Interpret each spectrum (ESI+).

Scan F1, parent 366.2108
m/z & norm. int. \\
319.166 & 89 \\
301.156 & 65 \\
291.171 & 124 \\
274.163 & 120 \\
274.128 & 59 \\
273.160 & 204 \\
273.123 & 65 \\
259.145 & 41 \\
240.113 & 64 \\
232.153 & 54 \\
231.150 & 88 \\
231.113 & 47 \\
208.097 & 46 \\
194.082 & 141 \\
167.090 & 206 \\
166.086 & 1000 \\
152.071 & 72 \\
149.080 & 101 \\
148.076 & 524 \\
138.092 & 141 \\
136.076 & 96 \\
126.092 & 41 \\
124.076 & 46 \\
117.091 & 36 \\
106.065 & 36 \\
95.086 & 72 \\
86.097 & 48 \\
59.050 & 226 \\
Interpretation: Small ions: 152.071 C8H10NO2+, 138.092 C8H12NO+, 136.076 C8H10NO+, 95.086 C7H11+, 59.050 C3H7O+. Tentative formulas, best first: C20H32NO3S+ (55% of fragment height). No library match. Observed at 3.5 min.

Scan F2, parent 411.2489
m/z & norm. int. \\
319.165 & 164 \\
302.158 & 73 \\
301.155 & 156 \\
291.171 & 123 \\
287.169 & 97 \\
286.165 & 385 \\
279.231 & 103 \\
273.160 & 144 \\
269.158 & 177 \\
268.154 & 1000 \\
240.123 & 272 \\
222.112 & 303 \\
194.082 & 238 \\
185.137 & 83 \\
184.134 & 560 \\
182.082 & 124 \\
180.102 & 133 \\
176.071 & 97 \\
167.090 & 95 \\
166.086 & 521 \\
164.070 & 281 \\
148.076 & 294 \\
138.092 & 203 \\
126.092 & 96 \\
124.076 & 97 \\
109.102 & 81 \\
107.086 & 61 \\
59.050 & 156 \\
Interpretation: Best ion formula, uncertain: C21H35N2O6+. Estimated probability 0.59. Observed at 3.5 min.
Assigned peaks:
59.050: C3H7O+
107.086: C8H11+
109.102: C8H13+
124.076: C7H10NO+
126.092: C7H12NO+
138.092: C8H12NO+
148.076: C9H10NO+
164.070: C9H10NO2+
166.086: C9H12NO2+
176.071: C10H10NO2+
180.102: C10H14NO2+
182.082: C9H12NO3+
184.134: C10H18NO2+
194.082: C10H12NO3+
222.112: C12H16NO3+ (C9H19NO3 lost)
240.123: C12H18NO4+ (C9H17NO2 lost)
268.154: C14H22NO4+ (C7H13NO2 lost)
279.231: C18H31O2+ (C3H4N2O4 lost)
286.165: C14H24NO5+ (C7H11NO lost)
291.171: C16H23N2O3+ (C5H12O3 lost)

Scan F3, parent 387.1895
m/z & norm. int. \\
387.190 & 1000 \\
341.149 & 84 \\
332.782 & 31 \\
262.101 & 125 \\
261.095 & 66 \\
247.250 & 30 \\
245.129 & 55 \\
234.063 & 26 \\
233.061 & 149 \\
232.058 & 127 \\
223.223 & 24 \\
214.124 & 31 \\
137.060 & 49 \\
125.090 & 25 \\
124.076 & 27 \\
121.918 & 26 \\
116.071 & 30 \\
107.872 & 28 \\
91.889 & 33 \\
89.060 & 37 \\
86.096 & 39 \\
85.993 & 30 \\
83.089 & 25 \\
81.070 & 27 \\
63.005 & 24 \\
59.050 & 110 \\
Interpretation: Best ion formula, uncertain: C19H28N2NaO5+. This scan alone may not settle the call. Observed at 3.4 min.

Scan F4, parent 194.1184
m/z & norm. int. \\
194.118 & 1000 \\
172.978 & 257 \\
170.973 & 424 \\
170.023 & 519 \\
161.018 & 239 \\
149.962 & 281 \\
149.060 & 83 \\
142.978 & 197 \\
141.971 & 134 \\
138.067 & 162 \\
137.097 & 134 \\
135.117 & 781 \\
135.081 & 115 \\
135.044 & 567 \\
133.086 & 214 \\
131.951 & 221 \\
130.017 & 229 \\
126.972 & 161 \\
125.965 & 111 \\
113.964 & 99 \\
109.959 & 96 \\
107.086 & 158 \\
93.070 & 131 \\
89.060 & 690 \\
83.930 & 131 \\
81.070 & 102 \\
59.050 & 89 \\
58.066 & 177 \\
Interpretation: The ion is C11H16NO2+. This scan alone may not settle the call. Observed at 3.4 min.

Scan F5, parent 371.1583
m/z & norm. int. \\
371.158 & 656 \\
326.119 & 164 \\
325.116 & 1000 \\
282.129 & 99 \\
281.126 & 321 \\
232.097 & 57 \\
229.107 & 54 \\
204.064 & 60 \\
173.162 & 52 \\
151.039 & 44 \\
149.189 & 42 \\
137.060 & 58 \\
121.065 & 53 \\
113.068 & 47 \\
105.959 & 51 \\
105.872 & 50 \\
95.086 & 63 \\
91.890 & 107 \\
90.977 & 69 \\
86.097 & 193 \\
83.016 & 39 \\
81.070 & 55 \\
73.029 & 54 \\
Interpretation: Mass differences fit C2H6O to 325.116. Small ions: 137.060 C8H9O2+, 121.065 C8H9O+, 95.086 C7H11+, 86.097 C5H12N+, 81.070 C6H9+, 73.029 C3H5O2+. Commonly read as 86.097 (leucine or isoleucine immonium), though other structures fit. Formula: undetermined. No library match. Observed at 3.4 min.

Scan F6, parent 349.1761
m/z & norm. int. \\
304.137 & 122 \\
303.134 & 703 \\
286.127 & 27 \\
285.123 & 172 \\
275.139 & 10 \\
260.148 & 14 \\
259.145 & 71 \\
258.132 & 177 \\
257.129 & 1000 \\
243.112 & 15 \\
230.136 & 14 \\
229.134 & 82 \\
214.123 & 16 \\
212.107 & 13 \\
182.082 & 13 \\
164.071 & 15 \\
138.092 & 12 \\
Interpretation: C18H25N2O5+; most likely C18H24N2O5 as [M+H]+. No structure assigned. Estimated probability 0.72. Observed at 3.4 min.
Assigned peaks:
229.134: C14H17N2O+ (C4H8O4 lost)
257.129: C15H17N2O2+ (C3H8O3 lost)
259.145: C15H19N2O2+ (C3H6O3 lost)
285.123: C16H17N2O3+ (C2H8O2 lost)
303.134: C16H19N2O4+ (C2H6O lost)

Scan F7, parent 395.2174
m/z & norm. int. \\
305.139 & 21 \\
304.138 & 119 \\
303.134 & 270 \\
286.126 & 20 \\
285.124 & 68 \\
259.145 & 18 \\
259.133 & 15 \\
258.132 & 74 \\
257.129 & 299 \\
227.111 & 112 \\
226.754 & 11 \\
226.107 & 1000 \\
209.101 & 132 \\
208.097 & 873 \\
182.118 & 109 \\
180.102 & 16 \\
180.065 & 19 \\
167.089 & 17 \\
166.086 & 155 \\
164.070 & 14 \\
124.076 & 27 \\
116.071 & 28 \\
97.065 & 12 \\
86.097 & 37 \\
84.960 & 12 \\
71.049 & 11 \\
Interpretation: Best ion formula, uncertain: C20H31N2O6+. Estimated probability 0.60. Observed at 3.5 min.
Assigned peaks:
166.086: C9H12NO2+
182.118: C10H16NO2+
208.097: C11H14NO3+ (C9H17NO3 lost)
226.107: C11H16NO4+ (C9H15NO2 lost)

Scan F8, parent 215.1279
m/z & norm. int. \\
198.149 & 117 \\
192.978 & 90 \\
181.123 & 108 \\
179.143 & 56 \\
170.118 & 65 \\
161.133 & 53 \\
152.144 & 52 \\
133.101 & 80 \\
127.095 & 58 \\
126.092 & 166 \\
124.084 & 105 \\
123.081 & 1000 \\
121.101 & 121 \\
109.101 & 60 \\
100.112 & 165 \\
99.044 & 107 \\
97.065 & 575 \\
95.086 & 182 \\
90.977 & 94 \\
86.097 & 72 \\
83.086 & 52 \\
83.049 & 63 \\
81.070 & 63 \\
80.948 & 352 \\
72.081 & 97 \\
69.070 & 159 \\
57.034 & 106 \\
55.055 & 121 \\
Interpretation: C11H19O4+; most likely C11H18O4 as [M+H]+. No structure assigned. Estimated probability 0.79. Observed at 3.5 min.
Assigned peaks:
55.055: C4H7+ (C7H12O4 lost)
57.034: C3H5O+ (C8H14O3 lost)
69.070: C5H9+ (C6H10O4 lost)
81.070: C6H9+ (C5H10O4 lost)
83.049: C5H7O+ (C6H12O3 lost)
83.086: C6H11+ (C5H8O4 lost)
95.086: C7H11+ (C4H8O4 lost)
97.065: C6H9O+ (C5H10O3 lost)
99.044: C5H7O2+ (C6H12O2 lost)
109.101: C8H13+ (C3H6O4 lost)
121.101: C9H13+ (C2H6O4 lost)
123.081: C8H11O+ (C3H8O3 lost)
133.101: C10H13+ (CH6O4 lost)
Candidates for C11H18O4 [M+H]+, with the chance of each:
COC1OC2(C)CC3CCCCC31OO2: 0.13
other: 0.87

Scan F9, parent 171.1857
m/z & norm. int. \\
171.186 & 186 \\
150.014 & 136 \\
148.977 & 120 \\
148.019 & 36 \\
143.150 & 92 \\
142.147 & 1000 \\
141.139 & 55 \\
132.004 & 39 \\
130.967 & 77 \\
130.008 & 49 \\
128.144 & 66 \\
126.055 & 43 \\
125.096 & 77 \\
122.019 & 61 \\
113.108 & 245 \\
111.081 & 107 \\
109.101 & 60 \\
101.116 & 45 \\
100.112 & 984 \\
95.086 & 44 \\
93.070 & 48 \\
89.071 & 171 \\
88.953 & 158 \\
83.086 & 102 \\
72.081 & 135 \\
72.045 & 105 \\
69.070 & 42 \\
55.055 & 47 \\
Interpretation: C10H23N2+; most likely C10H22N2 as [M+H]+. No structure assigned. Estimated probability 0.82. Observed at 3.5 min.
Assigned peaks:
55.055: C4H7+ (C6H16N2 lost)
69.070: C5H9+ (C5H14N2 lost)
72.081: C4H10N+ (C6H13N lost)
83.086: C6H11+ (C4H12N2 lost)
93.070: C7H9+ (C3H14N2 lost)
100.112: C6H14N+ (C4H9N lost)
113.108: C6H13N2+ (C4H10 lost)
128.144: C8H18N+ (C2H5N lost)
141.139: C8H17N2+ (C2H6 lost)
171.186: C10H23N2+ (precursor)

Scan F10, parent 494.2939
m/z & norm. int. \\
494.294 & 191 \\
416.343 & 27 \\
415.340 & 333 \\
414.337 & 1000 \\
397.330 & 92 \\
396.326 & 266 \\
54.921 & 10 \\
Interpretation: C27H44NO5S+; most likely C27H43NO5S as [M+H]+. No structure assigned. Estimated probability 0.81. Observed at 3.5 min.
Assigned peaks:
396.326: C27H42NO+ (H2O4S lost)
414.337: C27H44NO2+ (SO3 lost)
494.294: C27H44NO5S+ (precursor)

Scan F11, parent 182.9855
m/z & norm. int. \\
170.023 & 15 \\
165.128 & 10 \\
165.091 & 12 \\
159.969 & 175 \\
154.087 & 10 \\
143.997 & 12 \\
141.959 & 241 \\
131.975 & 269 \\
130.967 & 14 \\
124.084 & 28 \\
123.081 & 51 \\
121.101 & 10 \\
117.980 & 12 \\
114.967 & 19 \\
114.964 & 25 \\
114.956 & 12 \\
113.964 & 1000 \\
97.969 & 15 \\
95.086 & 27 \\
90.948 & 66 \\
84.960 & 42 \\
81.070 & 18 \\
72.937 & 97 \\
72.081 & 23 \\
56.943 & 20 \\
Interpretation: Reads as inorganic or metal-containing ion. Estimated probability 0.80. Observed at 3.5 min.

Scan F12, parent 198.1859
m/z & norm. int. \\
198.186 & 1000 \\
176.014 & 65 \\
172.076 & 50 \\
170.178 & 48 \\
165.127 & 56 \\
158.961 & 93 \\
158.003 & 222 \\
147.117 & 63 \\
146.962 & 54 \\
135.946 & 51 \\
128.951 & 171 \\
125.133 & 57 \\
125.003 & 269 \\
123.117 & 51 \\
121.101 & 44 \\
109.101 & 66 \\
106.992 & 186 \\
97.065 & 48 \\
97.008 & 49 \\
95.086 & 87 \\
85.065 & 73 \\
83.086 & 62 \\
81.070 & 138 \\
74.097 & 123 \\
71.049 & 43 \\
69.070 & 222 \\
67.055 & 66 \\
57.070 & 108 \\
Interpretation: The ion is C12H24NO+. This scan alone may not settle the call. Observed at 3.6 min.

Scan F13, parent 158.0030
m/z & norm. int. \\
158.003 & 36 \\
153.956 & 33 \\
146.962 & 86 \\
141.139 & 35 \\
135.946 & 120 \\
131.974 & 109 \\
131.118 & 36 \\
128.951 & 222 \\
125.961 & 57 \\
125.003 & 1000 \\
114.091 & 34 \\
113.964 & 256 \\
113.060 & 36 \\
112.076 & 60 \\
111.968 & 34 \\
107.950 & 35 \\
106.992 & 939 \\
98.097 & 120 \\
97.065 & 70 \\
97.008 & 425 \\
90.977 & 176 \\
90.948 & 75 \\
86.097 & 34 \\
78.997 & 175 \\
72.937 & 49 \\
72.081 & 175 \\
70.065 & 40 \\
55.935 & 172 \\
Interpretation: Formula: undetermined. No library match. Observed at 3.5 min.

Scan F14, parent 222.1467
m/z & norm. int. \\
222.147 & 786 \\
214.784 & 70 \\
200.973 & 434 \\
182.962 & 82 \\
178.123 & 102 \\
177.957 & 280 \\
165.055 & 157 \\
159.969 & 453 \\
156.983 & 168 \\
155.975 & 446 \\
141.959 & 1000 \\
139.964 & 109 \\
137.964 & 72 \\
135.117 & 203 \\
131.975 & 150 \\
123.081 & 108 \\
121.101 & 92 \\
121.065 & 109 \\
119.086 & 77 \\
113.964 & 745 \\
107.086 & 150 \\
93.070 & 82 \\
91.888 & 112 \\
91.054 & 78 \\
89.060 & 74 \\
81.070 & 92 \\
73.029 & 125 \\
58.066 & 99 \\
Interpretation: The ion is C11H21NNaO2+. Another ion of the same compound would help confirm this. Much of the strong signal is not assigned to this ion. Observed at 3.5 min.

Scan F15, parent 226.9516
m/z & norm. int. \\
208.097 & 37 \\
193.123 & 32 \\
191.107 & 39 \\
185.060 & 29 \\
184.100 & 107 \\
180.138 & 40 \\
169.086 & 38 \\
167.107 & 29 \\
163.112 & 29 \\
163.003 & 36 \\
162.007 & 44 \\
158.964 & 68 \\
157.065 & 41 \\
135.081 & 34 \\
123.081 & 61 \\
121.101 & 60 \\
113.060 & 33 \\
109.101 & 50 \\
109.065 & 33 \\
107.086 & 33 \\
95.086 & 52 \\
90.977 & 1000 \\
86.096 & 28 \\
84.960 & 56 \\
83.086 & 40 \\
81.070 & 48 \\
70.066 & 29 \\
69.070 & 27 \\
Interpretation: Formula: undetermined. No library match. Observed at 3.6 min.

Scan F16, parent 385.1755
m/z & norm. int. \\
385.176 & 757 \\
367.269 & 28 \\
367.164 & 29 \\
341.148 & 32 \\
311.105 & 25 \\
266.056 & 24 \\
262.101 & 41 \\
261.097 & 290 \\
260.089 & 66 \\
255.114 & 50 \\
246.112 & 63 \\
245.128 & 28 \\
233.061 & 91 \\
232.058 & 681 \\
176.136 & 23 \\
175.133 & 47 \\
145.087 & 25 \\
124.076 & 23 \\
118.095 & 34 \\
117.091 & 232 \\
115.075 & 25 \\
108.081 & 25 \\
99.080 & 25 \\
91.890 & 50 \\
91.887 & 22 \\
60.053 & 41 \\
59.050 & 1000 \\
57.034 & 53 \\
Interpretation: Small ions: 117.091 C6H13O2+, 59.050 C3H7O+, 57.034 C3H5O+. Formula: undetermined. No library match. Observed at 3.5 min.

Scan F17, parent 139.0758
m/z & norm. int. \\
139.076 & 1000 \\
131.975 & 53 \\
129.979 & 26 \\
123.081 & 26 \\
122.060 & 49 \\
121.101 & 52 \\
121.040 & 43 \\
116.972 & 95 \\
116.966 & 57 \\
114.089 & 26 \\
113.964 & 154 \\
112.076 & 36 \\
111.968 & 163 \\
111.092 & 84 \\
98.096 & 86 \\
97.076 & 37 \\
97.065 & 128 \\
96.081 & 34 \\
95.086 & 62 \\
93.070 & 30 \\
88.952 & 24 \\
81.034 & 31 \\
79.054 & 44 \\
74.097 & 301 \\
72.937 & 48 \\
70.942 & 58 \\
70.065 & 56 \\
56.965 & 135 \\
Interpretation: Mass differences fit C2H2O to 97.065, CO2 to 95.086, CH2O2 to 93.070, C2H4O2 to 79.054. Small ions: 123.081 C8H11O+, 97.076 C5H9N2+, 97.065 C6H9O+, 95.086 C7H11+, 93.070 C7H9+, 81.034 C5H5O+, 79.054 C6H7+, 74.097 C4H12N+, 70.065 C4H8N+. Commonly read as 70.065 (proline immonium), though other structures fit. Formula: undetermined. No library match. Observed at 3.5 min.

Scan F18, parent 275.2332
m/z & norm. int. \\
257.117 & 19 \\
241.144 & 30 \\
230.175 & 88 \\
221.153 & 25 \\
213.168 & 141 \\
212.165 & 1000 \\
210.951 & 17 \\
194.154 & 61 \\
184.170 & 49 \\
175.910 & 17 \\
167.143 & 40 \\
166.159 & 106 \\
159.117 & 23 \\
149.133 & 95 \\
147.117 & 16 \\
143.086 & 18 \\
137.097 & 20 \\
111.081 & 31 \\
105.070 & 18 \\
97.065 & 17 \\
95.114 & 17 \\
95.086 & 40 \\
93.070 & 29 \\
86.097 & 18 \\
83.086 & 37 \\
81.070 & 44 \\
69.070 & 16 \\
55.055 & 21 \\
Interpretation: Best ion formula, uncertain: C14H31N2O3+. This scan alone may not settle the call. Estimated probability 0.82. Observed at 3.5 min.
Assigned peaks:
81.070: C6H9+ (C8H22N2O3 lost)
149.133: C11H17+ (C3H14N2O3 lost)
166.159: C11H20N+ (C3H11NO3 lost)
184.170: C11H22NO+ (C3H9NO2 lost)
194.154: C12H20NO+ (C2H11NO2 lost)
212.165: C12H22NO2+ (C2H9NO lost)
230.175: C12H24NO3+ (C2H7N lost)

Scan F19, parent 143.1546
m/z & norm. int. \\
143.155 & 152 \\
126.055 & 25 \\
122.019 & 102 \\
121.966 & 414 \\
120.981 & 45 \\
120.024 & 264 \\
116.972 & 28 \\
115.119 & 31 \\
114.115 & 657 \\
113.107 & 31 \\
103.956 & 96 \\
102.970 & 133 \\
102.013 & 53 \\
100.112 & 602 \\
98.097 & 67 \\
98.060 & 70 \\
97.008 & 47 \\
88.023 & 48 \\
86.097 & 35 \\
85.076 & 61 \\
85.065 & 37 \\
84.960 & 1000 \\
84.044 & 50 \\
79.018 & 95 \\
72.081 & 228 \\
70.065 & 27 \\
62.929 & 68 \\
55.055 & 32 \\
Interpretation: C8H19N2+; most likely C8H18N2 as [M+H]+. No structure assigned. Much of the strong signal is not assigned to this ion. Observed at 3.5 min.
